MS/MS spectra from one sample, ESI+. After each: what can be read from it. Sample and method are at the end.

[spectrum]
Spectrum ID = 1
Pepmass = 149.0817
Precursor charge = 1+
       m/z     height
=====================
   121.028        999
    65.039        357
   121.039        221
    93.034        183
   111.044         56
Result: Tentative composition C7H9N4+. The call may need more than this one scan. Retention 0.0 min.

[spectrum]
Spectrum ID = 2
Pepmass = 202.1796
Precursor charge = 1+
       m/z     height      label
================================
   202.180        999 C11H24NO2+ (precursor)
   102.091        576 C5H12NO+
    62.061        151  C2H8NO+
    85.065         34   C5H9O+
   123.117         33 C9H15+ (loss of C2H9NO2)
Result: Tentatively 4-Hydroxy-1-(2-hydroxyethyl)-2,2,6,6-tetramethylpiperidine, CC1(C)CC(O)CC(C)(C)N1CCO or a related isomer (C11H23NO2, [M+H]+). Class: Piperidines. Estimated probability 0.53. Retention 0.1 min.
Structure candidates for C11H23NO2 [M+H]+, most likely first: 4-Hydroxy-1-(2-hydroxyethyl)-2,2,6,6-tetramethylpiperidine, CC1(C)CC(O)CC(C)(C)N1CCO (39%) | 1-(2-hydroxyethyl)-2,2,5,6-tetramethylpiperidin-4-ol, CC1C(O)CC(C)(C)N(CCO)C1C (4%) | 1-(2-hydroxyethyl)-2,2,5,5-tetramethylpiperidin-4-ol, CC1(C)CN(CCO)C(C)(C)CC1O (4%) | none of these (53%)

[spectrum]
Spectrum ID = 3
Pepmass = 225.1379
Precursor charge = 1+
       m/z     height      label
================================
   225.138        999 C15H17N2+ (precursor)
   183.091        188 C12H11N2+ (loss of C3H6)
   166.065        120 C12H8N+ (loss of C3H9N)
   169.088         98 C12H11N+•
   182.082         29
   132.080         19 C9H10N+ (loss of C6H7N)
   184.112         18 C13H14N+ (loss of C2H3N)
   208.113         15 C15H14N+ (loss of NH3)
   210.115         13
   167.073         13
Result: C15H17N2+; most likely C15H16N2 as [M+H]+. No structure assigned. Estimated probability 0.89. Retention 0.1 min.

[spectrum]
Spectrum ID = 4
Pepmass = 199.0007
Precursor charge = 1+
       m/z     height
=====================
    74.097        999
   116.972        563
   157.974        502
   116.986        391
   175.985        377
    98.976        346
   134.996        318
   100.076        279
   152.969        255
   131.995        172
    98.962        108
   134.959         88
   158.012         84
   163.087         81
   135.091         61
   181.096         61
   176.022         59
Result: Reads as inorganic or metal-containing ion. Estimated probability 0.80. Retention 0.2 min.

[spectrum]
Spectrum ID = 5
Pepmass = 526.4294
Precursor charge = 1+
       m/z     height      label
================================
    89.060        999
   327.201        948 C14H31O8+
   133.086        594
   526.430        157 C27H60NO8+ (precursor)
   177.112        145
   509.405         60 C27H57O8+ (loss of NH3)
Result: C27H60NO8+; most likely C27H56O8 as [M+NH4]+. No structure assigned. Estimated probability 0.89. Retention 0.8 min.

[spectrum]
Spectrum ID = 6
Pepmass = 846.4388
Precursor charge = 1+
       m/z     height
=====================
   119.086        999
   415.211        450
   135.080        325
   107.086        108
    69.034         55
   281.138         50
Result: Small ions: 135.080 C9H11O+, 119.086 C9H11+, 107.086 C8H11+, 69.034 C4H5O+. No formula scored well. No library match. Retention 0.8 min.

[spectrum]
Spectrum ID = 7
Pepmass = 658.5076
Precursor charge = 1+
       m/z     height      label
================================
    89.060        999  C4H9O2+
   133.086        553 C6H13O3+
   459.279        483 C20H43O11+
   658.509        216 C33H72NO11+ (precursor)
   177.112        169 C8H17O4+
    87.044         82  C4H7O2+
Result: C33H72NO11+; most likely C33H68O11 as [M+NH4]+. No structure assigned. Class: Organooxygen compounds. Estimated probability 0.78. Retention 0.9 min.
Structure candidates for C33H68O11 [M+NH4]+, most likely first: C13-Alcohol-10-ethoxylate, CCCCCCCCCCCCCOCCOCCOCCOCCOCCOCCOCCOCCOCCOCCO (23%) | CCCCCCCCCCCC(C)OCCOCCOCCOCCOCCOCCOCCOCCOCCOCCO (20%) | CC(C)CCCCCCCCCCOCCOCCOCCOCCOCCOCCOCCOCCOCCOCCO (5%) | none of these (52%)

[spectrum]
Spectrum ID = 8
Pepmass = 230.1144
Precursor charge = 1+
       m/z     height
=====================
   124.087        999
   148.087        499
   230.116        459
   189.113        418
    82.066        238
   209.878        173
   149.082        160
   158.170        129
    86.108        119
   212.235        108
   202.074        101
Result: The ion is C9H21KNO3+. Another ion of the same compound would help confirm this. Retention 1.1 min.

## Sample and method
Source: Homo sapiens
Acquired on: Q-Exactive HF
This injection: treatment: before mindfulness training (control); time: before training
Study: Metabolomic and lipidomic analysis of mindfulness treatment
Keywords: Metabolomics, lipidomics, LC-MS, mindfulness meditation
